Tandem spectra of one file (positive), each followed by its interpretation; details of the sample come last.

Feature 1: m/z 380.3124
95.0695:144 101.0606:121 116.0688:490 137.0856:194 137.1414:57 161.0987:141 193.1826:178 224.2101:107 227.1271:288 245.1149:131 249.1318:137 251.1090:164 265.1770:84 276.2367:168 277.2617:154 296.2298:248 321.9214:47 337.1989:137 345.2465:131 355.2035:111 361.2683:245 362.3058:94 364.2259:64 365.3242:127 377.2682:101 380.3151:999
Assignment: Composition C23H42NO3+; not identified further. A better scan would help confirm this. Retention time: 7.5 min.

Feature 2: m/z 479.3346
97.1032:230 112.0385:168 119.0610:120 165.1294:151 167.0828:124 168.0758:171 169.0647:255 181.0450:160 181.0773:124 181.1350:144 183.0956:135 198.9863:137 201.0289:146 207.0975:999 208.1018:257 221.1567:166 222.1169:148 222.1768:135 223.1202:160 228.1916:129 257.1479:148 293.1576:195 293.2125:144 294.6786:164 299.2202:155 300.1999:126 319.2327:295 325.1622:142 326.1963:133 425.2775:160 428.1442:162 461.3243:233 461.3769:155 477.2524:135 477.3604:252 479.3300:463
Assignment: Best ion formula, uncertain: C26H48NaO6+. A better scan would help confirm this. Some main peaks are unassigned, so the spectrum may be mixed. Retention time: 7.5 min.

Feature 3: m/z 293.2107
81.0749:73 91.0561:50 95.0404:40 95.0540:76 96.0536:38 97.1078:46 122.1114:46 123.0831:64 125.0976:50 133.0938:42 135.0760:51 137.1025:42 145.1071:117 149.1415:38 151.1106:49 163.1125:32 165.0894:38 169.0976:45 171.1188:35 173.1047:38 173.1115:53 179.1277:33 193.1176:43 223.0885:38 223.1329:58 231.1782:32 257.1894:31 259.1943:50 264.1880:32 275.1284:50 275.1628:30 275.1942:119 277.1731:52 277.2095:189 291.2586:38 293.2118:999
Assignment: Best ion formula, uncertain: C18H29O3+. A better scan would help confirm this. Retention time: 7.5 min.

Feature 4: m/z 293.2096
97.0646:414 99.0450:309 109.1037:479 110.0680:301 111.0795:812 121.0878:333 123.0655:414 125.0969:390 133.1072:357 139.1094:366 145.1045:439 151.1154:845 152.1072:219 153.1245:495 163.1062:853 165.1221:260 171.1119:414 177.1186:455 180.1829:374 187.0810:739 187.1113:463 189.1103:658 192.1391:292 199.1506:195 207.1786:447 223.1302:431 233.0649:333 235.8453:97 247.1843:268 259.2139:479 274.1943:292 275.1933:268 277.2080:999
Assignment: No confident formula. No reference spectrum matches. Retention time: 7.6 min.

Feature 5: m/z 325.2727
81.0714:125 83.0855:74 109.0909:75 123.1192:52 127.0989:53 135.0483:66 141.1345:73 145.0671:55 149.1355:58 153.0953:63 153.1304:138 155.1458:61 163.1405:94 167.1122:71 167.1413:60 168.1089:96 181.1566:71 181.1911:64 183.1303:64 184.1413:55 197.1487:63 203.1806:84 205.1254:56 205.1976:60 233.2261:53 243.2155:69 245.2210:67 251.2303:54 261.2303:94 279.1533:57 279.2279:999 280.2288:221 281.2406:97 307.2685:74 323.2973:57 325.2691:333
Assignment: Best ion formula, uncertain: C20H37O3+. A better scan would help confirm this. Some main peaks are unassigned, so the spectrum may be mixed. Retention time: 7.6 min.

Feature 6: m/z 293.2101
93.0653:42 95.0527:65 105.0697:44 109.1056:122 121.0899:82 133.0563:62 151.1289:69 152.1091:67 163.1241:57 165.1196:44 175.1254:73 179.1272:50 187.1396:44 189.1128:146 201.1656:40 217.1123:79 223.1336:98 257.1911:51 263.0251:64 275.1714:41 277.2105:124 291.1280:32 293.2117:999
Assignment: Best ion formula, uncertain: C18H29O3+. A better scan would help confirm this. Retention time: 7.6 min.

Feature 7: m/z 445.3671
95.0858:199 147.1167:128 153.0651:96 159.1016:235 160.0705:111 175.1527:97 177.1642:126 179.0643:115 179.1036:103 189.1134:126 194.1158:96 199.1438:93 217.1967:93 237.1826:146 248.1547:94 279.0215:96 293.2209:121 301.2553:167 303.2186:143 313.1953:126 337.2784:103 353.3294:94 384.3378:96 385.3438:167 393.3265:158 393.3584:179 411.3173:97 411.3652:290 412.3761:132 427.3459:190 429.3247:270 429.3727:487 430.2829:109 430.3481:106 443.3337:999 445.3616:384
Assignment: Best ion formula, uncertain: C29H49O3+. A better scan would help confirm this. Retention time: 7.6 min.

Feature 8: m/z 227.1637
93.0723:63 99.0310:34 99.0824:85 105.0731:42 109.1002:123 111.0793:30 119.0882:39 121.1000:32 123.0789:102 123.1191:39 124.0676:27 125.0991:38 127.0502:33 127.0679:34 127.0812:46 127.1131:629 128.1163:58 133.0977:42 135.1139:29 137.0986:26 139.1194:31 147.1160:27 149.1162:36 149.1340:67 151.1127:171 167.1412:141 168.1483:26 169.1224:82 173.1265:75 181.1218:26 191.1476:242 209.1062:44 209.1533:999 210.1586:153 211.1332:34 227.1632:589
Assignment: Ion C13H23O3+, likely [M+H]+ of C13H22O3; structure open. A better scan would help confirm this. Retention time: 7.6 min.
Peak assignments: 109.1002 C8H13+ loss of C5H10O3 | 123.0789 C8H11O+ loss of C5H12O2 | 127.1131 C8H15O+ loss of C5H8O2 | 149.1340 C11H17+ loss of C2H6O3 | 151.1127 C10H15O+ loss of C3H8O2 | 169.1224 C10H17O2+ loss of C3H6O | 209.1533 C13H21O2+ loss of H2O | 227.1632 C13H23O3+ (precursor)
Possible structures for C13H22O3 [M+H]+ (probability): 6,6-dimethyl-2,5,10-undecanetrione, CC(=O)CCCC(C)(C)C(=O)CCC(C)=O: 0.22 | not listed: 0.78

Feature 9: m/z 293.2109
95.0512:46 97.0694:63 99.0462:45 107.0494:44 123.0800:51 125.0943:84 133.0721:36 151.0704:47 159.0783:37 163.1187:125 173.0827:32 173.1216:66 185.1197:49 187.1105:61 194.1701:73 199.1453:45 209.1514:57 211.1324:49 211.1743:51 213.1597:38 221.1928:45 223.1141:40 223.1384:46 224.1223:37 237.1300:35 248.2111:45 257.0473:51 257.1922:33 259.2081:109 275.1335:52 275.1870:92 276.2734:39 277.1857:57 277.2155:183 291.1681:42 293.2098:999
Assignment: Best ion formula, uncertain: C18H29O3+. A better scan would help confirm this. Retention time: 7.6 min.

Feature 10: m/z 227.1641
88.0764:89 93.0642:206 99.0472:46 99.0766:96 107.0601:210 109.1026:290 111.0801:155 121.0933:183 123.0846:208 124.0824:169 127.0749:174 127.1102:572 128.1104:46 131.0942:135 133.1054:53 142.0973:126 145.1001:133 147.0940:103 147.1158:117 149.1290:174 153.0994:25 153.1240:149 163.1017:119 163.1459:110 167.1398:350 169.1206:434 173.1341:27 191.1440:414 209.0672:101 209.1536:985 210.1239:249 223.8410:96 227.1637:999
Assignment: Best ion formula, uncertain: C13H23O3+. Retention time: 7.6 min.
Peak assignments: 109.1026 C8H13+ loss of C5H10O3 | 111.0801 C7H11O+ loss of C6H12O2 | 127.0749 C7H11O2+ loss of C6H12O | 127.1102 C8H15O+ loss of C5H8O2 | 145.1001 C11H13+ loss of C2H10O3 | 147.1158 C11H15+ loss of C2H8O3 | 169.1206 C10H17O2+ loss of C3H6O | 191.1440 C13H19O+ loss of 2 H2O | 209.1536 C13H21O2+ loss of H2O | 227.1637 C13H23O3+ (precursor)

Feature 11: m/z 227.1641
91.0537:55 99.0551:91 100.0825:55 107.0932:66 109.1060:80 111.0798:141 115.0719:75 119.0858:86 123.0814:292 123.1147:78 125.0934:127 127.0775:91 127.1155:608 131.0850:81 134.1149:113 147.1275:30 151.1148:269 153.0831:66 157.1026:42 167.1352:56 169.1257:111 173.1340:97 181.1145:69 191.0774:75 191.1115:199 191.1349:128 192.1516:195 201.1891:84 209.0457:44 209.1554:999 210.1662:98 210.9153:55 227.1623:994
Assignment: Best ion formula, uncertain: C13H23O3+. Retention time: 7.7 min.
Peak assignments: 91.0537 C7H7+ loss of C6H16O3 | 111.0798 C7H11O+ loss of C6H12O2 | 119.0858 C9H11+ loss of C4H12O3 | 123.0814 C8H11O+ loss of C5H12O2 | 131.0850 C10H11+ loss of C3H12O3 | 157.1026 C12H13+ loss of CH10O3 | 173.1340 C13H17+ loss of 3 H2O | 209.1554 C13H21O2+ loss of H2O | 227.1623 C13H23O3+ (precursor)
Possible structures for C13H22O3 [M+H]+ (probability): 7-[(4R)-2,2-dimethyl-1,3-dioxan-4-yl]hept-3-en-2-one, CC(=O)C=CCCCC1CCOC(C)(C)O1: 0.18 | CC1(C)OC(CCC2=CCCO2)C(C)(C)O1: 0.08 | CCC(O)C(C)C1=C(C)C(=O)C(C)C(C)O1: 0.06 | CC12CCC(O)C(C)(C)C13CCC(C2)OO3: 0.06 | not listed: 0.62

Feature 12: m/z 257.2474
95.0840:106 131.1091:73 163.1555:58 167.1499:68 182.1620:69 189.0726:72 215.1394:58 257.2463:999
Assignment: Best ion formula, uncertain: C16H33O2+. Retention time: 7.7 min.

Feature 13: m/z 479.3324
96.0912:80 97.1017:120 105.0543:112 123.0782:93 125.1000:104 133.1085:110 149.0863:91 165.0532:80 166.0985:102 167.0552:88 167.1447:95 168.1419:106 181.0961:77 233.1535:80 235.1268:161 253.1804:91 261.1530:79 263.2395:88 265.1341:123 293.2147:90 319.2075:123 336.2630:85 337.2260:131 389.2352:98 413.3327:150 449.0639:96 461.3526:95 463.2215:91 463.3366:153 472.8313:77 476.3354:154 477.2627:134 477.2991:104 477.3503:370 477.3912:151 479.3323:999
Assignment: Low-mass fragments fit 167.1447 C11H19O+, 105.0543 C4H9O3+, 97.1017 C7H13+. No confident formula. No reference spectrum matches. Retention time: 7.8 min.

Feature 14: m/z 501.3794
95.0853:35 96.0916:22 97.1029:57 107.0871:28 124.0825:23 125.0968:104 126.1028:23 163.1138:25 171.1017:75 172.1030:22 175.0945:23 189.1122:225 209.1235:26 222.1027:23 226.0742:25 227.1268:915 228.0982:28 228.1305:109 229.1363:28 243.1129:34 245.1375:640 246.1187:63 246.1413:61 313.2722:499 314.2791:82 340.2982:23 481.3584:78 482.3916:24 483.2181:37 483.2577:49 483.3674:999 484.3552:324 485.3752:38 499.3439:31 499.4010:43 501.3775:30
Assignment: Best ion formula, uncertain: C28H53O7+. Retention time: 7.8 min.
Peak assignments: 97.1029 C7H13+ | 125.0968 C8H13O+ | 171.1017 C9H15O3+ | 189.1122 C9H17O4+ | 227.1268 C12H19O4+ | 245.1375 C12H21O5+ | 313.2722 C19H37O3+ loss of C9H16O4 | 483.3674 C28H51O6+ loss of H2O | 501.3775 C28H53O7+ (precursor)

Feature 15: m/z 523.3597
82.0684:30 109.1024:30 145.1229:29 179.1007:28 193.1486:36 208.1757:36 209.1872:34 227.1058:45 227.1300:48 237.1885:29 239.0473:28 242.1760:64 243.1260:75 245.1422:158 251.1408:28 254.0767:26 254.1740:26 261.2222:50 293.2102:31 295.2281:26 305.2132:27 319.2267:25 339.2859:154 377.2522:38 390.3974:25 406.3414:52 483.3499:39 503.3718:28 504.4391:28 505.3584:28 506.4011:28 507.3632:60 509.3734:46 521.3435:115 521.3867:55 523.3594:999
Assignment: Composition C28H52NaO7+; not identified further. This ion alone may not settle the call. Retention time: 7.8 min.

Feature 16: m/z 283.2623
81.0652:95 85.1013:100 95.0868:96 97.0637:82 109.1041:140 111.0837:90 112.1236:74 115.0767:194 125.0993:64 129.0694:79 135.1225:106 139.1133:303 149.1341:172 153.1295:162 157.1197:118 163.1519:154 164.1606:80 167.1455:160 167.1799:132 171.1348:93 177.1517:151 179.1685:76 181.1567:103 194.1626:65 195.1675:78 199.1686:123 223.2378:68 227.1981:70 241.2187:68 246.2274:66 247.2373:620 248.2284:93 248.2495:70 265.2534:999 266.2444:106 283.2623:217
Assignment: Tentatively the lipid FA 18:1 (C18H34O2, [M+H]+). Retention time: 7.8 min.
Peak assignments: 85.1013 C6H13+ loss of C12H22O2 | 95.0868 C7H11+ loss of C11H24O2 | 97.0637 C6H9O+ loss of C12H26O | 115.0767 C6H11O2+ loss of C12H24 | 139.1133 C9H15O+ loss of C9H20O | 149.1341 C11H17+ loss of C7H18O2 | 167.1799 C12H23+ loss of C6H12O2 | 199.1686 C12H23O2+ loss of C6H12 | 241.2187 C15H29O2+ loss of C3H6 | 265.2534 C18H33O+ loss of H2O | 283.2623 C18H35O2+ (precursor)

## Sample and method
Source: Homo sapiens
Acquired on: maXis
This injection: material: skin swab; extract: 80% methanol; treatment: decomposition of donor body outdoors; clinical group: deceased; method: reverse phase C18, positive ESI, maXis II
Dataset: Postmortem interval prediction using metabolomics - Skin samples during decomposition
